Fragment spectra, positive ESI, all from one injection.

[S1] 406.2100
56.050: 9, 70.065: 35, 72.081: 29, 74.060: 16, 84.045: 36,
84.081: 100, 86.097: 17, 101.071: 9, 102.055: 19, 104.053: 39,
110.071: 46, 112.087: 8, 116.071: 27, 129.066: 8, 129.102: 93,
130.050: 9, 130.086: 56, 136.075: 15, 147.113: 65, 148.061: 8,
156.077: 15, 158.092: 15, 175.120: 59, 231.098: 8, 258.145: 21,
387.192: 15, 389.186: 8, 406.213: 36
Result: Fragments with one fitting formula: 158.092 C6H12N3O2+, 156.077 C6H10N3O2+, 148.061 C5H10NO4+, 147.113 C6H15N2O2+, 130.086 C6H12NO2+, 130.050 C5H8NO3+, 129.102 C6H13N2O+, 129.066 C5H9N2O2+, 116.071 C5H10NO2+, 112.087 C5H10N3+, 110.071 C5H8N3+, 102.055 C4H8NO2+, 101.071 C4H9N2O+, 86.097 C5H12N+, 84.081 C5H10N+, 84.045 C4H6NO+, 74.060 C3H8NO+, 72.081 C4H10N+, 70.065 C4H8N+, 56.050 C3H6N+. Possible markers: 110.071 (histidine immonium), 86.097 (leucine or isoleucine immonium), 84.081 (lysine or pipecolate immonium). Ranked ion formulas (unconfirmed): C16H32N5O5S+, score 0.17. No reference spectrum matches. It comes off at 0.3 min.

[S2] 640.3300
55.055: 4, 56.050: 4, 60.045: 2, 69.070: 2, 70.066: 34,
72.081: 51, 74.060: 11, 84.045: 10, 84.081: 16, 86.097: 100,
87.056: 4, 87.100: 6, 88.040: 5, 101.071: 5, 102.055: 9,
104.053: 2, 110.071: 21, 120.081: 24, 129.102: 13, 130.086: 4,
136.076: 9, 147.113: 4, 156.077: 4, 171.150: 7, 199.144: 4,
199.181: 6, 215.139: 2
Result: Ion formula probably C31H47N5NaO8+. Another ion of the same compound would help confirm this. Confidence 0.65. It comes off at 3.6 min.
Fragment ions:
- m/z 56.050 C3H6N+
- m/z 70.066 C4H8N+
- m/z 72.081 C4H10N+
- m/z 74.060 C3H8NO+
- m/z 84.045 C4H6NO+
- m/z 84.081 C5H10N+
- m/z 86.097 C5H12N+
- m/z 88.040 C3H6NO2+
- m/z 101.071 C4H9N2O+
- m/z 102.055 C4H8NO2+
- m/z 110.071 C5H8N3+
- m/z 120.081 C8H10N+
- m/z 129.102 C6H13N2O+
- m/z 136.076 C8H10NO+
- m/z 147.113 C6H15N2O2+
- m/z 171.150 C9H19N2O+
- m/z 199.181 C11H23N2O+

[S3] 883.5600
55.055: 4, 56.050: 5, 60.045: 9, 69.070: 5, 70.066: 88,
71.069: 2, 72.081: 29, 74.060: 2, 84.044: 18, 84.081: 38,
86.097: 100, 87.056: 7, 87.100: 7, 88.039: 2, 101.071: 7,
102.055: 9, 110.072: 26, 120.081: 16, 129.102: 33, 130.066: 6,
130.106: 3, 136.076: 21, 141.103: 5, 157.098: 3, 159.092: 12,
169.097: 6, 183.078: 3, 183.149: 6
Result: Fragments with one fitting formula: 169.097 C8H13N2O2+, 159.092 C10H11N2+, 136.076 C8H10NO+, 130.066 C9H8N+, 129.102 C6H13N2O+, 120.081 C8H10N+, 110.072 C5H8N3+, 102.055 C4H8NO2+, 101.071 C4H9N2O+, 87.056 C3H7N2O+, 86.097 C5H12N+, 84.081 C5H10N+, 84.044 C4H6NO+, 72.081 C4H10N+, 70.066 C4H8N+, 69.070 C5H9+, 60.045 C2H6NO+. Possible markers: 136.076 (tyrosine immonium), 120.081 (phenylalanine immonium), 110.072 (histidine immonium). Formula: undetermined. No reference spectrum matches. It comes off at 4.5 min.

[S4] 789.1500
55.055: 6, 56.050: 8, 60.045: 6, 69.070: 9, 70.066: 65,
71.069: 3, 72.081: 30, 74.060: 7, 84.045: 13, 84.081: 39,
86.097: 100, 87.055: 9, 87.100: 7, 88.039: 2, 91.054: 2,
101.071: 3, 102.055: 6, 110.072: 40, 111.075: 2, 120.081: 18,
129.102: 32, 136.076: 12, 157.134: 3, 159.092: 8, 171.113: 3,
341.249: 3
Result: Fragments with one fitting formula: 159.092 C10H11N2+, 136.076 C8H10NO+, 129.102 C6H13N2O+, 120.081 C8H10N+, 110.072 C5H8N3+, 102.055 C4H8NO2+, 87.055 C3H7N2O+, 86.097 C5H12N+, 84.081 C5H10N+, 84.045 C4H6NO+, 74.060 C3H8NO+, 72.081 C4H10N+, 70.066 C4H8N+, 69.070 C5H9+, 60.045 C2H6NO+, 56.050 C3H6N+, 55.055 C4H7+. Possible markers: 120.081 (phenylalanine immonium), 110.072 (histidine immonium), 86.097 (leucine or isoleucine immonium). Formula: undetermined. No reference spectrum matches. It comes off at 4.6 min.

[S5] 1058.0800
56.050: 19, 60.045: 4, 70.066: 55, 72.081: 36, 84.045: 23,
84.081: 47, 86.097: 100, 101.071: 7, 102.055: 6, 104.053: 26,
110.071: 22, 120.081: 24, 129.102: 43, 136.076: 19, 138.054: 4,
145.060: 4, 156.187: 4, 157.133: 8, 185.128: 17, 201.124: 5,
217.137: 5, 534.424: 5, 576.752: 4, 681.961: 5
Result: Fragments with one fitting formula: 136.076 C8H10NO+, 129.102 C6H13N2O+, 120.081 C8H10N+, 110.071 C5H8N3+, 102.055 C4H8NO2+, 101.071 C4H9N2O+, 86.097 C5H12N+, 84.081 C5H10N+, 84.045 C4H6NO+, 72.081 C4H10N+, 70.066 C4H8N+, 56.050 C3H6N+. Possible markers: 136.076 (tyrosine immonium), 120.081 (phenylalanine immonium), 110.071 (histidine immonium). Formula: undetermined. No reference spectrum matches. It comes off at 4.6 min.

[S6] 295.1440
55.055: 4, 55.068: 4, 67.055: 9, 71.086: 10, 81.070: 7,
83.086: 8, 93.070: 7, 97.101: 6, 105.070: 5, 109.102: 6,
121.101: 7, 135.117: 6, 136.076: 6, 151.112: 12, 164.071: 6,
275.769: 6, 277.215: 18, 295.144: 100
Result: Fragments with one fitting formula: 151.112 C10H15O+, 136.076 C8H10NO+, 135.117 C10H15+, 121.101 C9H13+, 109.102 C8H13+, 105.070 C8H9+, 97.101 C7H13+, 93.070 C7H9+, 83.086 C6H11+, 81.070 C6H9+, 71.086 C5H11+, 67.055 C5H7+, 55.055 C4H7+. Possible markers: 136.076 (tyrosine immonium). Formula: undetermined. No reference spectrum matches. It comes off at 4.8 min.

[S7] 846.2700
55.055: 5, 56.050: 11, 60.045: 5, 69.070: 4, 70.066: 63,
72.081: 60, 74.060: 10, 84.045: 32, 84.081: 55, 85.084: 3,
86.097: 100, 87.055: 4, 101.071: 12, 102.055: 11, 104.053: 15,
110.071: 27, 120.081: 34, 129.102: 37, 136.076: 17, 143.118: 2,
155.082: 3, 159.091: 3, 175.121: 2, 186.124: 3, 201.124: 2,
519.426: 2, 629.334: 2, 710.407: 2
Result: Fragments with one fitting formula: 136.076 C8H10NO+, 129.102 C6H13N2O+, 120.081 C8H10N+, 110.071 C5H8N3+, 102.055 C4H8NO2+, 101.071 C4H9N2O+, 86.097 C5H12N+, 84.081 C5H10N+, 84.045 C4H6NO+, 74.060 C3H8NO+, 72.081 C4H10N+, 70.066 C4H8N+, 56.050 C3H6N+. Possible markers: 136.076 (tyrosine immonium), 120.081 (phenylalanine immonium), 110.071 (histidine immonium). Formula: undetermined. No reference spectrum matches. It comes off at 4.9 min.

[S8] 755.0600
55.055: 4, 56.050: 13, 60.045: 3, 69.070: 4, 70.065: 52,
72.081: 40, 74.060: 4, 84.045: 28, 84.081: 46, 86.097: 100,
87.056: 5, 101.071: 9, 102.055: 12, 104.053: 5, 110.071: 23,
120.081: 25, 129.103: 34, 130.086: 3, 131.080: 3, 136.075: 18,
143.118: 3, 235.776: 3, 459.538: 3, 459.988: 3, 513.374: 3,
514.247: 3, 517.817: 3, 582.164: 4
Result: Fragments with one fitting formula: 129.103 C6H13N2O+, 120.081 C8H10N+, 110.071 C5H8N3+, 102.055 C4H8NO2+, 101.071 C4H9N2O+, 86.097 C5H12N+, 84.081 C5H10N+, 84.045 C4H6NO+, 72.081 C4H10N+, 70.065 C4H8N+, 56.050 C3H6N+. Possible markers: 120.081 (phenylalanine immonium), 110.071 (histidine immonium), 86.097 (leucine or isoleucine immonium). Formula: undetermined. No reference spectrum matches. It comes off at 5.0 min.

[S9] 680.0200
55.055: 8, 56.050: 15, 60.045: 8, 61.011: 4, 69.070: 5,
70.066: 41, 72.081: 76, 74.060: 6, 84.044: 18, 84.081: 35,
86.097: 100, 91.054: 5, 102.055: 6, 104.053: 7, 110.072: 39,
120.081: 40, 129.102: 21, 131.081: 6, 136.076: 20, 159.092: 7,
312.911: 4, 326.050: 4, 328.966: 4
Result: Fragments with one fitting formula: 159.092 C10H11N2+, 136.076 C8H10NO+, 129.102 C6H13N2O+, 120.081 C8H10N+, 110.072 C5H8N3+, 102.055 C4H8NO2+, 91.054 C7H7+, 86.097 C5H12N+, 84.081 C5H10N+, 84.044 C4H6NO+, 74.060 C3H8NO+, 72.081 C4H10N+, 70.066 C4H8N+, 60.045 C2H6NO+, 56.050 C3H6N+, 55.055 C4H7+. Possible markers: 136.076 (tyrosine immonium), 120.081 (phenylalanine immonium), 110.072 (histidine immonium). Formula: undetermined. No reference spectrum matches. It comes off at 5.4 min.

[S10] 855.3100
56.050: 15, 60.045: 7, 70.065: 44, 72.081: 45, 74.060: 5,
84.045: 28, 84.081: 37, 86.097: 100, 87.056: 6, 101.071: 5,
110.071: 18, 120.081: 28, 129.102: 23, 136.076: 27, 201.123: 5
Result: Fragments with one fitting formula: 136.076 C8H10NO+, 129.102 C6H13N2O+, 120.081 C8H10N+, 110.071 C5H8N3+, 87.056 C3H7N2O+, 86.097 C5H12N+, 84.081 C5H10N+, 84.045 C4H6NO+, 74.060 C3H8NO+, 72.081 C4H10N+, 70.065 C4H8N+, 60.045 C2H6NO+, 56.050 C3H6N+. Possible markers: 136.076 (tyrosine immonium), 120.081 (phenylalanine immonium), 110.071 (histidine immonium). Formula: undetermined. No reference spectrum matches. It comes off at 5.5 min.

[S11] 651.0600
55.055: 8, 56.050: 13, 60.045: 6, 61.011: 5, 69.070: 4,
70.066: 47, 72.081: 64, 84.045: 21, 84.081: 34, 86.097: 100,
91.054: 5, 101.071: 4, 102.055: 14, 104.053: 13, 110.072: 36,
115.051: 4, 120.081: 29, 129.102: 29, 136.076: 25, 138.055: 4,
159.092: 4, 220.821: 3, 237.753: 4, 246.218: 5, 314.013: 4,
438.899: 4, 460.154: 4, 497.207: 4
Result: Fragments with one fitting formula: 136.076 C8H10NO+, 129.102 C6H13N2O+, 120.081 C8H10N+, 110.072 C5H8N3+, 102.055 C4H8NO2+, 86.097 C5H12N+, 84.081 C5H10N+, 84.045 C4H6NO+, 72.081 C4H10N+, 70.066 C4H8N+, 60.045 C2H6NO+, 56.050 C3H6N+, 55.055 C4H7+. Possible markers: 136.076 (tyrosine immonium), 120.081 (phenylalanine immonium), 110.072 (histidine immonium). Formula: undetermined. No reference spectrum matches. It comes off at 5.7 min.

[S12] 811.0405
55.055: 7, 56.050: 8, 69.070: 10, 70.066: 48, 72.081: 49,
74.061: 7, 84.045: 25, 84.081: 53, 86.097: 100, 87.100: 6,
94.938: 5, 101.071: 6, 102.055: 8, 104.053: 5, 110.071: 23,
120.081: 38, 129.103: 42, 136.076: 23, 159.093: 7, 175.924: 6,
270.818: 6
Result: Fragments with one fitting formula: 159.093 C10H11N2+, 136.076 C8H10NO+, 129.103 C6H13N2O+, 120.081 C8H10N+, 110.071 C5H8N3+, 102.055 C4H8NO2+, 101.071 C4H9N2O+, 86.097 C5H12N+, 84.081 C5H10N+, 84.045 C4H6NO+, 74.061 C3H8NO+, 72.081 C4H10N+, 70.066 C4H8N+, 69.070 C5H9+, 56.050 C3H6N+, 55.055 C4H7+. Possible markers: 136.076 (tyrosine immonium), 120.081 (phenylalanine immonium), 110.071 (histidine immonium). Formula: undetermined. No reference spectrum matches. It comes off at 5.7 min.

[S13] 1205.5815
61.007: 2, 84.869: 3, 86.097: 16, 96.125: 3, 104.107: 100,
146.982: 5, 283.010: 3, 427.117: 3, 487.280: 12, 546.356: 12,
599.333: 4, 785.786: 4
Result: Fragments with one fitting formula: 104.107 C5H14NO+, 86.097 C5H12N+. Possible markers: 104.107 (choline), 86.097 (leucine or isoleucine immonium). Formula: undetermined. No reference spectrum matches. It comes off at 6.9 min.

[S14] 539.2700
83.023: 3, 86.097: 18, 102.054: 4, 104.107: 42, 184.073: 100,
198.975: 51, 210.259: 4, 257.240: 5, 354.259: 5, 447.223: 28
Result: Fragments with one fitting formula: 104.107 C5H14NO+, 86.097 C5H12N+. Possible markers: 104.107 (choline). Formula: undetermined. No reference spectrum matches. It comes off at 7.1 min.

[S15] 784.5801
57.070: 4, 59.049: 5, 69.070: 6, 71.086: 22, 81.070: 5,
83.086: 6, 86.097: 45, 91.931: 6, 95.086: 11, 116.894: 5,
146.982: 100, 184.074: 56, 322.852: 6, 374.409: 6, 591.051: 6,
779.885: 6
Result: Ion formula C42H84NNaO8P+; adduct and structure open. Confidence 0.95. It comes off at 8.4 min.
Fragment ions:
- m/z 57.070 C4H9+
- m/z 59.049 C3H7O+
- m/z 69.070 C5H9+
- m/z 71.086 C5H11+
- m/z 81.070 C6H9+
- m/z 83.086 C6H11+
- m/z 86.097 C5H12N+
- m/z 95.086 C7H11+
- m/z 146.982 C2H5NaO4P+

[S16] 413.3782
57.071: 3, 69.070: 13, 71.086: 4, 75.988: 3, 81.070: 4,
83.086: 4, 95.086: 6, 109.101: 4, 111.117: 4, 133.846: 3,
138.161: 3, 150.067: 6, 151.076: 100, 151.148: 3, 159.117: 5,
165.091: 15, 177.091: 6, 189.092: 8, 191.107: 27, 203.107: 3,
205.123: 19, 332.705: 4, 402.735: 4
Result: Fragments with one fitting formula: 95.086 C7H11+, 69.070 C5H9+. Formula: undetermined. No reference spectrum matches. It comes off at 8.5 min.

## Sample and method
Source: Mus musculus
Instrument: Q Exactive
Preparation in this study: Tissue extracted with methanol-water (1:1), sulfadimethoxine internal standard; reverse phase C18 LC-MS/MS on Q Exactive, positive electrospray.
Sample metadata: method: reverse phase C18, positive ESI, Q Exactive; extract: methanol-water (1:1)
Study: ABX 3D Mouse Plates 1-16
Accession: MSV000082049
